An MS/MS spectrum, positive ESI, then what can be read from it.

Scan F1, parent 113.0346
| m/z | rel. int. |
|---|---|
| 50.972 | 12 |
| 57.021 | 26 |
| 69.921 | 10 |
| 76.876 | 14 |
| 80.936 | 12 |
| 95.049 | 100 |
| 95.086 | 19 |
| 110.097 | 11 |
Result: Composition C4H5N2O2+; not identified further. Much of the strong signal is not assigned to this ion. Eluted at 3.0 min.

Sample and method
Source given for the study: environmental samples
Acquired on: LTQ Orbitrap Velos Pro
Sample metadata: treatment: DBNPA biocide; material: stream water; health: hydraulic fracturing unimpacted; microcosm type: biotic; time: day 28; setting: East Elk stream
Title: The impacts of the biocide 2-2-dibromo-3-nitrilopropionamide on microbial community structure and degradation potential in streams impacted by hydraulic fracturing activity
